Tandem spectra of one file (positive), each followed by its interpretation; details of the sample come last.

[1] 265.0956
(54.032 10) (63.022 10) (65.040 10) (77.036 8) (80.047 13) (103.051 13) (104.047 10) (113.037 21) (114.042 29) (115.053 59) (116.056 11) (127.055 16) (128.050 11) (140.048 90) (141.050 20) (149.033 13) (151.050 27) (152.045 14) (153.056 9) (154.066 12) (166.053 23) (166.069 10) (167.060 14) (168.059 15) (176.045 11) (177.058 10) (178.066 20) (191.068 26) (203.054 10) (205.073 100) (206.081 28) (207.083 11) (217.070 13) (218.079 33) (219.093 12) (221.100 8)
Likely formula C16H12N2O2 ([M+H]+, ion C16H13N2O2+). tR 77 s.
Fragment ions: 178.066 = C13H8N+ (loss of C3H5NO2); 167.060 = C11H7N2+ (loss of C5H6O2); 154.066 = C11H8N+; 151.050 = C7H7N2O2+; 149.033 = C7H5N2O2+; 140.048 = C10H6N+; 128.050 = C9H6N+; 127.055 = C10H7+; 115.053 = C9H7+; 113.037 = C9H5+; 63.022 = C5H3+; 54.032 = C3H4N+
Candidates for C16H12N2O2 [M+H]+, with the chance of each: Perlolyrine, OCc1ccc(-c2nccc3c2[nH]c2ccccc23)o1 0.21; 2-(1H-indolizino[8,7-b]indol-2-yl)acetic acid, O=C(O)CC1=Cn2ccc3c4ccccc4nc-3c2C1 0.07; [2-(9H-pyrido[3,4-b]indol-1-yl)furan-3-yl]methanol, OCc1ccoc1-c1nccc2c1[nH]c1ccccc12 0.03; none of these 0.69

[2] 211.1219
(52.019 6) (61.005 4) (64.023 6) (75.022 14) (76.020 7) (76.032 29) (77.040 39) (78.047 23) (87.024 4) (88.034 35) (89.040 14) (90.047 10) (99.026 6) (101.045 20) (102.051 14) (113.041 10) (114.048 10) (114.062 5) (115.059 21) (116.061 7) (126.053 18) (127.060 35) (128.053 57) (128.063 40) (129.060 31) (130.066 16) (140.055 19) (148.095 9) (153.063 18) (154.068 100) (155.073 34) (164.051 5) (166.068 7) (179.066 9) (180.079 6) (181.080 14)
Tentative composition C14H15N2+. A better scan would help confirm this. Much of the strong signal is not assigned to this ion. tR 80 s.

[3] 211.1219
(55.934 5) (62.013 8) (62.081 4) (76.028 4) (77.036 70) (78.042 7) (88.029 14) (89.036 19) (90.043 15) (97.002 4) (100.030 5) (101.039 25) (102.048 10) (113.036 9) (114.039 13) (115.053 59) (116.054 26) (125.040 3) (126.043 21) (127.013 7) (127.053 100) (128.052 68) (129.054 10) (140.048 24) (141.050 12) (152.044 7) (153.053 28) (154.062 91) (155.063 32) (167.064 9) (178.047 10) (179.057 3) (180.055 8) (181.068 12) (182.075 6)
Tentative composition C14H15N2+. A better scan would help confirm this. Much of the strong signal is not assigned to this ion. tR 80 s.

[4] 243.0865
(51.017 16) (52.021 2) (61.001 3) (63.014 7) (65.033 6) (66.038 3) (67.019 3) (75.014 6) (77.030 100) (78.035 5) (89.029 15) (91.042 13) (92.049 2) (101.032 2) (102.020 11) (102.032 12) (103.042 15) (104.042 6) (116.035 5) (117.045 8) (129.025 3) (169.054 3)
Tentative composition C12H11N4O2+. A better scan would help confirm this. Much of the strong signal is not assigned to this ion. tR 78 s.

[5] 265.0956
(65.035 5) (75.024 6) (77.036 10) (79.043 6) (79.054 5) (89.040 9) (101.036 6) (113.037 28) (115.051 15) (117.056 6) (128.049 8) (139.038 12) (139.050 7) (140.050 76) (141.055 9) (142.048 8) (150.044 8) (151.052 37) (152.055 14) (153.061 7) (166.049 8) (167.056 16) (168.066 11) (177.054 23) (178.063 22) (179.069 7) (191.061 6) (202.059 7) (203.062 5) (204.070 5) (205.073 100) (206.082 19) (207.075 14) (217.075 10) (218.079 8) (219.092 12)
Ion formula C16H13N2O2+; adduct and structure open. A better scan would help confirm this. Much of the strong signal is not assigned to this ion. tR 76 s.

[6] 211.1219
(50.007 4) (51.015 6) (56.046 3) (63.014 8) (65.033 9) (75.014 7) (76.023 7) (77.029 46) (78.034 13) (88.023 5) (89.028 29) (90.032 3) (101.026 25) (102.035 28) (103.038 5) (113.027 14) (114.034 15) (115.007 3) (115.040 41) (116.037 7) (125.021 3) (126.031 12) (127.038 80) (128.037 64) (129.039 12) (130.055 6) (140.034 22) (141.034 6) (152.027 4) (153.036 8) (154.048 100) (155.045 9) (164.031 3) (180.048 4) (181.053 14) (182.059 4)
Ion formula C14H15N2+; adduct and structure open. A better scan would help confirm this. Much of the strong signal is not assigned to this ion. tR 78 s.

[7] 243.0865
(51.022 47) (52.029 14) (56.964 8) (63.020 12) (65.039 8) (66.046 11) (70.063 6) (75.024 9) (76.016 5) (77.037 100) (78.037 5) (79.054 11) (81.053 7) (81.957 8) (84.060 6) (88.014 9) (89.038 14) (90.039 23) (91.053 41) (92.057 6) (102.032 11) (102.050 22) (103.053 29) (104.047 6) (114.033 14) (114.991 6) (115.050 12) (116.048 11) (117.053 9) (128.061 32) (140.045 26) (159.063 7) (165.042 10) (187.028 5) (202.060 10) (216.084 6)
Tentatively lumichrome, Cc1cc2nc3[nH]c(=O)[nH]c(=O)c3nc2cc1C (C12H10N4O2, [M+H]+). tR 79 s.
Fragment ions: 202.060 = C10H8N3O2+ (loss of C2H3N); 140.045 = C5H6N3O2+; 116.048 = C8H6N+; 115.050 = C4H7N2O2+; 103.053 = C8H7+; 91.053 = C7H7+; 89.038 = C7H5+; 79.054 = C6H7+; 77.037 = C6H5+; 65.039 = C5H5+; 51.022 = C4H3+
Candidates for C12H10N4O2 [M+H]+, with the chance of each: lumichrome, Cc1cc2nc3[nH]c(=O)[nH]c(=O)c3nc2cc1C 0.58; none of these 0.42

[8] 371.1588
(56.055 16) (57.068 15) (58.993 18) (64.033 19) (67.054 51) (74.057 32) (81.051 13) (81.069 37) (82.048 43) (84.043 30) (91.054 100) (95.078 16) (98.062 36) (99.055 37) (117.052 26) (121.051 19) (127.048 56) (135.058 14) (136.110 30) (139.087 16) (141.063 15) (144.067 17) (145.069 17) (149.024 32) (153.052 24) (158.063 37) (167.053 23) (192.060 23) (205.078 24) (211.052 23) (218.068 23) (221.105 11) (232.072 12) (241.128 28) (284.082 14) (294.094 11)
Tentative composition C20H23N2O5+. tR 80 s.
Fragment ions: 221.105 = C15H13N2+; 153.052 = C3H9N2O5+; 149.024 = C8H5O3+; 139.087 = C7H11N2O+; 136.110 = C9H14N+; 99.055 = C4H7N2O+; 91.054 = C7H7+; 84.043 = C4H6NO+; 81.069 = C6H9+; 67.054 = C5H7+; 57.068 = C4H9+

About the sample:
Organism or sample type: Antarctic bacteria
Acquired on: Agilent QTOF
Study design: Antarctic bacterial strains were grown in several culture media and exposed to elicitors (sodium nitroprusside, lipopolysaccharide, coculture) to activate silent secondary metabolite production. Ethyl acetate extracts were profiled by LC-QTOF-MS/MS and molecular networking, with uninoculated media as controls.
Treatment: lipopolysaccharide (LPS)
Medium: IMA
Study: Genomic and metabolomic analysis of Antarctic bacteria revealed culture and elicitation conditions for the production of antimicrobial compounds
Keywords: Metabolome, Antarctic, Bacteria
Repository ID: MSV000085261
